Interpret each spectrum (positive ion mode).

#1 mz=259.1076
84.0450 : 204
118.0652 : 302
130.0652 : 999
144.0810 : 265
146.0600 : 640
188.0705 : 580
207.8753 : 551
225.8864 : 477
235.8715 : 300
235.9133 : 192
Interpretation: Neutral losses: C5H7NO3 to 130.0652. Tentative formulas, best first: C14H15N2O3+, score 0.58. Under C14H15N2O3+: fragments: 188.0705 C11H10NO2+, 146.0600 C9H8NO+, 144.0810 C10H10N+, 130.0652 C9H8N+, 118.0652 C8H8N+, 84.0450 C4H6NO+. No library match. RT = 3.7 min

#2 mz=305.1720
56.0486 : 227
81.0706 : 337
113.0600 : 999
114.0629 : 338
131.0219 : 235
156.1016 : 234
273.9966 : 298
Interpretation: Fragments with one fitting formula: 113.0600 C6H9O2+, 81.0706 C6H9+. No confident formula. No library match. RT = 5.0 min

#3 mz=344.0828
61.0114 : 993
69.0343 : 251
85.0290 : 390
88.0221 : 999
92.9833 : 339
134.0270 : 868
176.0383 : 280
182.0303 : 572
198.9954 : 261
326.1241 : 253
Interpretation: Neutral losses: C6H10O5 to 182.0303. Tentative formulas, best first: C11H22NO7S2+, score 0.64. Under C11H22NO7S2+: peaks explained: 176.0383 C6H10NO3S+, 134.0270 C4H8NO2S+, 92.9833 C2H5S2+, 88.0221 C3H6NS+, 85.0290 C4H5O2+, 69.0343 C4H5O+, 61.0114 C2H5S+. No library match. RT = 0.8 min

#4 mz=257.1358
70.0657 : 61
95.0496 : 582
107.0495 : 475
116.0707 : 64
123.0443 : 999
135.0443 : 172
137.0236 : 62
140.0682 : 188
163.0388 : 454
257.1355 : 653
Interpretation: No confident formula. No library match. RT = 3.3 min

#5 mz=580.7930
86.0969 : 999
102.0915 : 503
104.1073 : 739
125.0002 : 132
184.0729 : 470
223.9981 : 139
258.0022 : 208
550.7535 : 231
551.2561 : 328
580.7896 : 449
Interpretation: Fragments with one fitting formula: 104.1073 C5H14NO+, 102.0915 C5H12NO+, 86.0969 C5H12N+. Commonly read as 104.1073 (choline), though other structures fit. No confident formula. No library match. RT = 7.2 min

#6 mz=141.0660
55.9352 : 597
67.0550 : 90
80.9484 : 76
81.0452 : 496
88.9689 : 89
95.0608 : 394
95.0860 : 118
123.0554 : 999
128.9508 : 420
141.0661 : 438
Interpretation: Tentatively imidazole propionate, O=C(O)CCc1c[nH]cn1 (C6H8N2O2, [M+H]+). Confidence 0.58. RT = 0.4 min.
Peak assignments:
67.0550 C5H7+ (CH2N2O2 lost)
81.0452 C4H5N2+ (C2H4O2 lost)
95.0608 C5H7N2+ (CH2O2 lost)
123.0554 C6H7N2O+ (H2O lost)
141.0661 C6H9N2O2+ precursor
Possible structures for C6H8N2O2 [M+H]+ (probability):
imidazole propionate, O=C(O)CCc1c[nH]cn1, p=58%
none of these, p=42%

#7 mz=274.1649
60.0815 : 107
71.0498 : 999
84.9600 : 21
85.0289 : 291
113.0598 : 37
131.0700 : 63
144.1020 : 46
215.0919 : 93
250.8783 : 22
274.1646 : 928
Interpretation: C13H24NO5+; most likely C13H23NO5 as [M+H]+. No structure assigned. Confidence 0.72. RT = 0.8 min.
Peak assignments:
60.0815 C3H10N+
71.0498 C4H7O+
85.0289 C4H5O2+
131.0700 C6H11O3+
144.1020 C7H14NO2+
215.0919 C10H15O5+ (C3H9N lost)
274.1646 C13H24NO5+ precursor

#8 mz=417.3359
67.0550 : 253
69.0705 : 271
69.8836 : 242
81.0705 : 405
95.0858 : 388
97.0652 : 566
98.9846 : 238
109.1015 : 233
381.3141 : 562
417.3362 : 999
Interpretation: C27H45O3+; most likely C27H44O3 as [M+H]+. No structure assigned. Confidence 0.77. RT = 7.0 min.
Peak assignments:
67.0550 C5H7+
69.0705 C5H9+
81.0705 C6H9+
95.0858 C7H11+
97.0652 C6H9O+
109.1015 C8H13+
417.3362 C27H45O3+ precursor
Possible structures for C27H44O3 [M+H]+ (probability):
7alpha,26-dihydroxycholest-4-en-3-one, CC(CO)CCCC(C)C1CCC2C3C(O)CC4=CC(=O)CCC4(C)C3CCC12C, p=25%
7alpha,25-dihydroxy-4-cholesten-3-one, CC(CCCC(C)(C)O)C1CCC2C3C(O)CC4=CC(=O)CCC4(C)C3CCC12C, p=5%
CC12CCC(=O)C=C1CC(CCCCCCCO)C1C2CCC2(C)C1CCC2(C)O, p=4%
7alpha,24-dihydroxycholest-4-en-3-one, CC(C)C(O)CCC(C)C1CCC2C3C(O)CC4=CC(=O)CCC4(C)C3CCC12C, p=3%
none of these, p=63%

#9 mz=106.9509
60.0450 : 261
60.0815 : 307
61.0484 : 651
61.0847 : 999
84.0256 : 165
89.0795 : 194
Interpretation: No confident formula. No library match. RT = 0.3 min

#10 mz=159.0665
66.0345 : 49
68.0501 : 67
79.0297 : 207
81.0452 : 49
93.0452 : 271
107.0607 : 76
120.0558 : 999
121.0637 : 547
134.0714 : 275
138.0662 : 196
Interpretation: Tentative formulas, best first: C8H7N4+, score 0.82. Under C8H7N4+: assigned ions: 120.0558 C6H6N3+, 93.0452 C5H5N2+, 81.0452 C4H5N2+, 79.0297 C4H3N2+, 66.0345 C4H4N+. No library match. RT = 10.4 min

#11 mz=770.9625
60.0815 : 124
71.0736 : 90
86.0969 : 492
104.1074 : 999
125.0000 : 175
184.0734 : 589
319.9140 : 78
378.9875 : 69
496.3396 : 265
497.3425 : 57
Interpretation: Fragments with one fitting formula: 104.1074 C5H14NO+, 86.0969 C5H12N+, 60.0815 C3H10N+. Commonly read as 104.1074 (choline), though other structures fit. No confident formula. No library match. RT = 6.6 min

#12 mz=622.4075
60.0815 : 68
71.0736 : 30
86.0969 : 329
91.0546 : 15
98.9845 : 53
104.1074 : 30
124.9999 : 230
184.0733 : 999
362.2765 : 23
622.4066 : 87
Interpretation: Probably PC 23:1;O, C31H60NO9P, as [M+H]+. Confidence 0.79. RT = 7.6 min.
Peak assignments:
60.0815 C3H10N+
86.0969 C5H12N+
98.9845 H4O4P+
124.9999 C2H6O4P+
184.0733 C5H15NO4P+
622.4066 C31H61NO9P+ precursor

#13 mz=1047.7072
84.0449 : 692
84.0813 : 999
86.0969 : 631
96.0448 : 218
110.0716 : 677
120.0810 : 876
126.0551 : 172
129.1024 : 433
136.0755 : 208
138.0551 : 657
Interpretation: Fragments with one fitting formula: 129.1024 C6H13N2O+, 126.0551 C6H8NO2+, 120.0810 C8H10N+, 110.0716 C5H8N3+, 96.0448 C5H6NO+, 86.0969 C5H12N+, 84.0813 C5H10N+, 84.0449 C4H6NO+. Commonly read as 120.0810 (phenylalanine immonium), 110.0716 (histidine immonium), 84.0813 (lysine or pipecolate immonium), though other structures fit. No confident formula. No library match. RT = 5.4 min

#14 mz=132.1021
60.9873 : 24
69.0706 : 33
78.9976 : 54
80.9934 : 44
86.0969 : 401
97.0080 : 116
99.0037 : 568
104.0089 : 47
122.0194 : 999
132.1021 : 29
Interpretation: Ion formula C6H14NO2+; adduct and structure open. Some main peaks are unassigned, so the spectrum may be mixed. RT = 3.0 min

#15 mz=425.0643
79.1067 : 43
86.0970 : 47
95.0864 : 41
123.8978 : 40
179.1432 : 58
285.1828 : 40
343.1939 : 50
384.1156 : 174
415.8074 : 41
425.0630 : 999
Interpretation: Fragments with one fitting formula: 95.0864 C7H11+, 86.0970 C5H12N+. Commonly read as 86.0970 (leucine or isoleucine immonium), though other structures fit. No confident formula. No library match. RT = 5.7 min

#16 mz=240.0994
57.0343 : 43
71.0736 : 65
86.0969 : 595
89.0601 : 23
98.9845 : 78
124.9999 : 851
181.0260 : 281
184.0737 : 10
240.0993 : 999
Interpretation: [M]+ of C8H19NO5P; a weak lead is C[N+](C)(C)CCOP(=O)(O)OCCC=O or something close to it. Confidence 0.50. RT = 7.1 min.
Peak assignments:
57.0343 C3H5O+
86.0969 C5H12N+
98.9845 H4O4P+
124.9999 C2H6O4P+
181.0260 C5H10O5P+ (C3H9N lost)
240.0993 C8H19NO5P+ precursor
Possible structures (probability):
Glycero-3-phosphocholine, C[N+](C)(C)CCOP(=O)([O-])OCC(O)CO as [M+H-H2O]+, p=30%
C[N+](C)(C)CCOP(=O)(O)OCCC=O as [M]+, p=21%
C[N+](C)(C)CCOP(=O)([O-])OCC1CO1 as [M+H]+, p=6%
2-oxopropyl 2-(trimethylazaniumyl)ethyl phosphate, CC(=O)COP(=O)([O-])OCC[N+](C)(C)C as [M]+, p=6%
none of these, p=37%

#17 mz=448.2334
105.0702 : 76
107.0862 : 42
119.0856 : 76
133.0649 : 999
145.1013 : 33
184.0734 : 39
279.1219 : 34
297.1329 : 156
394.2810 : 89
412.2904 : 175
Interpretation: C24H34NO7+; most likely C24H30O7 as [M+NH4]+. No structure assigned. Confidence 0.90. RT = 6.0 min.
Peak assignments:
105.0702 C8H9+
107.0862 C8H11+
119.0856 C9H11+
133.0649 C9H9O+
297.1329 C15H21O6+

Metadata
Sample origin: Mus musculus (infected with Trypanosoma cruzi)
Acquired on: Q Exactive
Treatment: carnitine
Extract: methanol (100%)
Latitude and longitude as deposited: 35.19 N, 97.44 W
Method: polar C18, positive mode, Q Exactive
Health: acute Chagas disease
Material: blood plasma
Dataset: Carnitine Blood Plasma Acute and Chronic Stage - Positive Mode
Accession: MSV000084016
